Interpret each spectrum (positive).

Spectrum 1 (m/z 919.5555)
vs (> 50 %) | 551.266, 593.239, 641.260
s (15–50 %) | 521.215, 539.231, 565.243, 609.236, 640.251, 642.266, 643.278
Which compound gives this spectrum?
Assigned ions: 643.278 C35H39N4O8+, 641.260 C35H37N4O8+, 609.236 C34H33N4O7+, 593.239 C34H33N4O6+, 565.243 C33H33N4O5+. Likely formula C55H74N4O8 ([M+H]+, ion C55H75N4O8+). Retention time: 6.0 min.

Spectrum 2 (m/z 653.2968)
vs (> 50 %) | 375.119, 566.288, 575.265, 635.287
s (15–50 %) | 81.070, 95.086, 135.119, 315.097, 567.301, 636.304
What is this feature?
Mass differences fit H2O to 635.287. Fragment formulas: 635.287 C37H39N4O6+, 575.265 C35H35N4O4+, 375.119 C18H19N2O7+, 315.097 C16H15N2O5+, 95.086 C7H11+, 81.070 C6H9+. Tentative composition C37H41N4O7+. Retention time: 5.9 min.

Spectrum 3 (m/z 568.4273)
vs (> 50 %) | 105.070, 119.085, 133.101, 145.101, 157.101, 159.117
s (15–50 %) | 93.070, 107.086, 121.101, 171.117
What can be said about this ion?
Fragments with one fitting formula: 159.117 C12H15+, 157.101 C12H13+, 145.101 C11H13+, 119.085 C9H11+, 105.070 C8H9+. Ranked ion formulas (unconfirmed): C36H59NO2P+ (score 0.14, explains 100%). Retention time: 6.0 min.

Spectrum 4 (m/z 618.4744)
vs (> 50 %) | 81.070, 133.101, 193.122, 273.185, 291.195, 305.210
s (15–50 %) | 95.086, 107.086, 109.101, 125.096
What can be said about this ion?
Fragments with one fitting formula: 125.096 C8H13O+, 109.101 C8H13+, 107.086 C8H11+, 95.086 C7H11+, 81.070 C6H9+. Ranked ion formulas (unconfirmed): C37H64NO6+ (score 0.41, explains 100%). Retention time: 6.1 min.

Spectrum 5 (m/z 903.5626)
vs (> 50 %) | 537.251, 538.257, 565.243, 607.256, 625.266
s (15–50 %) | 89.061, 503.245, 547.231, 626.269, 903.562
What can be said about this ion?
Tentative composition C55H75N4O7+. This spectrum alone may not be enough to confirm it. Retention time: 6.2 min.
Possible structures for C55H74N4O7 [M+H]+ (probability): C=Cc1c(C)c2cc3nc(c4c5nc(cc6[nH]c(cc1[nH]2)c(C)c6CC)C(C)=C5C(=O)OC4(O)C(=O)OC)C(CCC(=O)OCC=C(C)CCCC(C)CCCC(C)CCCC(C)C)C3C (13%); C=Cc1c(C)c2cc3nc(c4c5[nH]c(cc6nc(cc1[nH]2)C(CO)=C6CC)c(C)c5C(=O)C4(O)C(=O)OC)C(CCC(=O)OCC=C(C)CCCC(C)CCCC(C)CCCC(C)C)C3C (in silico) (4%); other (83%)

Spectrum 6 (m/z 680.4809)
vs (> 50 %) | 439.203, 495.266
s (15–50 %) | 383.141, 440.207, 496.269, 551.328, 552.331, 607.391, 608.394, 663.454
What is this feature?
Mass differences fit NH3 to 663.454. Fragment formulas: 663.454 C42H64O4P+, 607.391 C38H56O4P+, 551.328 C34H48O4P+, 495.266 C30H40O4P+, 439.203 C26H32O4P+, 383.141 C22H24O4P+. [M+NH4]+ of C42H63O4P, probably Tris(2,4-di-tert-butylphenyl)phosphate, CC(C)(C)c1ccc(OP(=O)(Oc2ccc(C(C)(C)C)cc2C(C)(C)C)Oc2ccc(C(C)(C)C)cc2C(C)(C)C)c(C(C)(C)C)c1. Likely class: Organic phosphoric acids and derivatives. Retention time: 5.9 min.
Possible structures for C42H63O4P [M+NH4]+ (probability): Tris(2,4-di-tert-butylphenyl)phosphate, CC(C)(C)c1ccc(OP(=O)(Oc2ccc(C(C)(C)C)cc2C(C)(C)C)Oc2ccc(C(C)(C)C)cc2C(C)(C)C)c(C(C)(C)C)c1 (86%); other (14%)

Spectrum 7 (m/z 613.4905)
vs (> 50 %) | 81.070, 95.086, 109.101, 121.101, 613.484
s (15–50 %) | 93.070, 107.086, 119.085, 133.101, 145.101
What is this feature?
Fragments with one fitting formula: 119.085 C9H11+, 109.101 C8H13+, 107.086 C8H11+, 95.086 C7H11+, 81.070 C6H9+. Retention time: 6.1 min.

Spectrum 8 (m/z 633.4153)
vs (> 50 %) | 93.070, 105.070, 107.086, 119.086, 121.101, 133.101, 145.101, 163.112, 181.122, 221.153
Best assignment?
Fragment formulas: 221.153 C14H21O2+, 181.122 C11H17O2+, 163.112 C11H15O+, 145.101 C11H13+, 119.086 C9H11+, 105.070 C8H9+. Tentative composition C40H57O6+. Retention time: 5.4 min.

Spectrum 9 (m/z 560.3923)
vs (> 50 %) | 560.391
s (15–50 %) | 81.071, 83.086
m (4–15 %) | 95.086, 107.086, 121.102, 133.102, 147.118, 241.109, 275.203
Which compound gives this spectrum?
Tentative composition C31H55NNaO6+. Another ion of the same compound would help confirm this. Retention time: 5.9 min.

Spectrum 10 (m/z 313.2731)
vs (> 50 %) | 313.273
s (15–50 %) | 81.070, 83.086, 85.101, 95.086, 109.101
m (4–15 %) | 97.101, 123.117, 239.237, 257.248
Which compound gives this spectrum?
Fragments: 95.086 C7H11+, 85.101 C6H13+. Likely the lipid MG 16:0 (C19H38O4, [M+H-H2O]+). Retention time: 5.5 min.

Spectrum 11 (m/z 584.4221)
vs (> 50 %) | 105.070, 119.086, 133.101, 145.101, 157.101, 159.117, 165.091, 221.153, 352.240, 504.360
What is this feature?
Fragments with one fitting formula: 159.117 C12H15+, 157.101 C12H13+, 145.101 C11H13+, 119.086 C9H11+, 105.070 C8H9+. Ranked ion formulas (unconfirmed): C36H59NO3P+ (score 0.10, explains 96%). Retention time: 5.9 min.

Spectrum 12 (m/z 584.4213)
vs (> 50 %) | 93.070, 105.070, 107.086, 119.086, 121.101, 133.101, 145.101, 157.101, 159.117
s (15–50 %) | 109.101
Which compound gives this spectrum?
Fragments with one fitting formula: 157.101 C12H13+, 145.101 C11H13+, 119.086 C9H11+, 107.086 C8H11+, 105.070 C8H9+. Ranked ion formulas (unconfirmed): C38H54N3O2+ (score 0.27, explains 100%). Retention time: 5.8 min.

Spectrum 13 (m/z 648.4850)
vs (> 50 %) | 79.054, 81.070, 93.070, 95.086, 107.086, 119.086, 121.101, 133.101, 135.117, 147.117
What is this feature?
Fragments with one fitting formula: 119.086 C9H11+, 107.086 C8H11+, 95.086 C7H11+, 93.070 C7H9+, 81.070 C6H9+. Ranked ion formulas (unconfirmed): C38H66NO7+ (score 0.38, explains 100%). Retention time: 6.1 min.

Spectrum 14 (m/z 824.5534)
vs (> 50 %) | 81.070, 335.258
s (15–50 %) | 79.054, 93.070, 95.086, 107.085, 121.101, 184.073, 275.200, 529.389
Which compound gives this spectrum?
Fragments with one fitting formula: 107.085 C8H11+, 95.086 C7H11+, 93.070 C7H9+, 81.070 C6H9+, 79.054 C6H7+. Retention time: 5.6 min.

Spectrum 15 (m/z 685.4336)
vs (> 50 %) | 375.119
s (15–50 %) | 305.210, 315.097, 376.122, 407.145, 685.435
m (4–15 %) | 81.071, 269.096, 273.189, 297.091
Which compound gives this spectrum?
Tentative composition C42H63NaO4P+. Another ion of the same compound would help confirm this. Retention time: 6.0 min.

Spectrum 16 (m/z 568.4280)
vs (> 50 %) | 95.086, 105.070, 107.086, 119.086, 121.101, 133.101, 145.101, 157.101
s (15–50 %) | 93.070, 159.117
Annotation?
Fragments with one fitting formula: 157.101 C12H13+, 145.101 C11H13+, 119.086 C9H11+, 107.086 C8H11+, 105.070 C8H9+. Ranked ion formulas (unconfirmed): C36H59NO2P+ (score 0.14, explains 100%). Retention time: 6.2 min.

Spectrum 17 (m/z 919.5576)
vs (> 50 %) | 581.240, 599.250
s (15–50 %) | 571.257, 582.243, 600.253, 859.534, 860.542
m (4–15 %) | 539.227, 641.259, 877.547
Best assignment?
Mass differences fit C2H2O to 877.547, C2H4O2 to 859.534. Tentative composition C55H75N4O8+. This scan alone may not settle the call. Retention time: 6.1 min.

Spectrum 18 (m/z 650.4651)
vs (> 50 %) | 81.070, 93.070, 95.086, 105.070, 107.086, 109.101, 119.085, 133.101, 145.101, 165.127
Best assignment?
Peaks explained: 109.101 C8H13+, 95.086 C7H11+, 93.070 C7H9+, 81.070 C6H9+. Tentative composition C37H64NO8+. Retention time: 5.7 min.

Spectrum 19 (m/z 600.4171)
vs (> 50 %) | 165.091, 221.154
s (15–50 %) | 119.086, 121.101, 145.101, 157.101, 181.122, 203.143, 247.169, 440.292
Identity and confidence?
Fragments with one fitting formula: 157.101 C12H13+, 145.101 C11H13+, 119.086 C9H11+. Retention time: 5.8 min.

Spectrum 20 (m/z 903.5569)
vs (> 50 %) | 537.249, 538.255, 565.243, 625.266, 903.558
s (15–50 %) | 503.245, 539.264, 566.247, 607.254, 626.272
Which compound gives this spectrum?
Tentative composition C55H73N4O7+. The selected precursor is its M+2 isotope peak. Retention time: 6.0 min.

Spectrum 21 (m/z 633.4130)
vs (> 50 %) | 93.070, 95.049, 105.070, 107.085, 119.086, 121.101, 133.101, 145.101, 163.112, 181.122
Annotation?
Fragments with one fitting formula: 163.112 C11H15O+, 145.101 C11H13+, 119.086 C9H11+, 105.070 C8H9+, 95.049 C6H7O+. Ranked ion formulas (unconfirmed): C40H57O6+ (score 0.17, explains 96%). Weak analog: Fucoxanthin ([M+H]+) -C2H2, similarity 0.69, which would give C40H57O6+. Retention time: 5.3 min.

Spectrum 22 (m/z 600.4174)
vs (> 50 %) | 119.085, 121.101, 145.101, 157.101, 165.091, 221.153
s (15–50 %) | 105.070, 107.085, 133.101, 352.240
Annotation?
Fragments with one fitting formula: 157.101 C12H13+, 145.101 C11H13+, 119.085 C9H11+, 107.085 C8H11+, 105.070 C8H9+. Ranked ion formulas (unconfirmed): C36H59NO4P+ (score 0.25, explains 100%). Retention time: 5.6 min.

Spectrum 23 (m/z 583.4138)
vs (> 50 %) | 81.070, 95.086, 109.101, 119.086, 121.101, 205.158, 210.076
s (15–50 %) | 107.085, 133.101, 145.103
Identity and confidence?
Tentative composition C40H55O3+. Another ion of the same compound would help confirm this. Retention time: 6.2 min.

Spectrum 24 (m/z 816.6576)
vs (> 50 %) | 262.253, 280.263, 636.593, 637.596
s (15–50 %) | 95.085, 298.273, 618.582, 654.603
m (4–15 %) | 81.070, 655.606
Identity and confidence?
Mass differences fit C6H10O5 to 654.603, C6H12O6 to 636.593. Assigned ions: 654.603 C40H80NO5+, 636.593 C40H78NO4+, 618.582 C40H76NO3+, 298.273 C18H36NO2+, 280.263 C18H34NO+, 262.253 C18H32N+. Likely formula C46H89NO10 ([M+H]+, ion C46H90NO10+). Retention time: 6.0 min.

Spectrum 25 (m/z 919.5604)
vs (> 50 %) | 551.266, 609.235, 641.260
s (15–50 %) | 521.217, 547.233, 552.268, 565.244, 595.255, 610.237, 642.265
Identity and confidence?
Assigned ions: 641.260 C35H37N4O8+, 609.235 C34H33N4O7+, 565.244 C33H33N4O5+. Tentative composition C55H75N4O8+. Retention time: 6.0 min.

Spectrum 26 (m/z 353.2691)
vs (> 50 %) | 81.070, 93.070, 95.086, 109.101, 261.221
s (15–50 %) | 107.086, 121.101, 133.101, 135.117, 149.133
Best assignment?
Fragments: 261.221 C18H29O+, 95.086 C7H11+, 81.070 C6H9+. Tentatively the lipid MG 18:3 (C21H36O4, [M+H]+). Retention time: 5.4 min.

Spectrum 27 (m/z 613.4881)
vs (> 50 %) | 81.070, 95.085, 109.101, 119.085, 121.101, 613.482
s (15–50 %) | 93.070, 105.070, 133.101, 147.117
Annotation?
Fragments with one fitting formula: 119.085 C9H11+, 109.101 C8H13+, 95.085 C7H11+, 93.070 C7H9+, 81.070 C6H9+. Retention time: 6.0 min.

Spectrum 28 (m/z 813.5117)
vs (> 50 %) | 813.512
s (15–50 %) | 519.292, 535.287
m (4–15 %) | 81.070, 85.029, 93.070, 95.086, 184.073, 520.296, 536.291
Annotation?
Fragments with one fitting formula: 95.086 C7H11+, 93.070 C7H9+, 85.029 C4H5O2+, 81.070 C6H9+. Retention time: 5.8 min.

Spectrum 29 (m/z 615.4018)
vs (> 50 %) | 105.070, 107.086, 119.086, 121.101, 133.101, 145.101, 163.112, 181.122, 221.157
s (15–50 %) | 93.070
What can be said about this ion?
Main product ions: 181.122 C11H17O2+, 163.112 C11H15O+, 145.101 C11H13+. Tentative composition C40H55O5+. Retention time: 5.2 min.

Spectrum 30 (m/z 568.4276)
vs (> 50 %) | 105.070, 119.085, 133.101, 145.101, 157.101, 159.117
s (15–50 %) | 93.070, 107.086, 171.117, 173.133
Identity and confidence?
Fragments with one fitting formula: 159.117 C12H15+, 157.101 C12H13+, 145.101 C11H13+, 119.085 C9H11+, 105.070 C8H9+. Ranked ion formulas (unconfirmed): C36H59NO2P+ (score 0.15, explains 100%). Retention time: 6.1 min.

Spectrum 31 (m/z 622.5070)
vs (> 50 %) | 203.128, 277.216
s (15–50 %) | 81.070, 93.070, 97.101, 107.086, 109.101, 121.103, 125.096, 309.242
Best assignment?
Fragment formulas: 277.216 C18H29O2+, 203.128 C10H19O4+. Tentative composition C37H68NO6+. Retention time: 6.0 min.

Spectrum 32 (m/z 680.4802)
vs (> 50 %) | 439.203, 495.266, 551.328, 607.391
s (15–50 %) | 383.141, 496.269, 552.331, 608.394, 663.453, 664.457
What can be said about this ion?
Mass differences fit NH3 to 663.453. Fragments: 607.391 C38H56O4P+, 495.266 C30H40O4P+. [M+NH4]+ of C42H63O4P, probably Tris(2,4-di-tert-butylphenyl)phosphate, CC(C)(C)c1ccc(OP(=O)(Oc2ccc(C(C)(C)C)cc2C(C)(C)C)Oc2ccc(C(C)(C)C)cc2C(C)(C)C)c(C(C)(C)C)c1. Retention time: 6.0 min.
Possible structures for C42H63O4P [M+NH4]+ (probability): Tris(2,4-di-tert-butylphenyl)phosphate, CC(C)(C)c1ccc(OP(=O)(Oc2ccc(C(C)(C)C)cc2C(C)(C)C)Oc2ccc(C(C)(C)C)cc2C(C)(C)C)c(C(C)(C)C)c1 (86%); other (14%)

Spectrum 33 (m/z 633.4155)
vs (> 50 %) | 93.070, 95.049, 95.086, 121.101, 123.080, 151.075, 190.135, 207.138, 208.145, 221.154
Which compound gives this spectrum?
Likely formula C31H62O11 ([M+Na]+, ion C31H62NaO11+). Another ion of the same compound would help confirm this. Retention time: 5.6 min.

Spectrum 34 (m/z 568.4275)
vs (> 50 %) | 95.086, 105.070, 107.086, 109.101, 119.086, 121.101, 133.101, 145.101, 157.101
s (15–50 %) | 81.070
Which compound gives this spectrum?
Fragments with one fitting formula: 145.101 C11H13+, 119.086 C9H11+, 107.086 C8H11+, 105.070 C8H9+, 95.086 C7H11+. Ranked ion formulas (unconfirmed): C36H59NO2P+ (score 0.13, explains 95%). Retention time: 5.9 min.

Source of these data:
Sample origin: Zea mays
Acquired on: Q-Exactive
Preparation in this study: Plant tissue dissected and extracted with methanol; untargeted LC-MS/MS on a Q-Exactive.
Extract: methanol
Treatment: untreated control
Material: corn plant tissue
Data set: Corn-Bacillus Interaction V
Tags: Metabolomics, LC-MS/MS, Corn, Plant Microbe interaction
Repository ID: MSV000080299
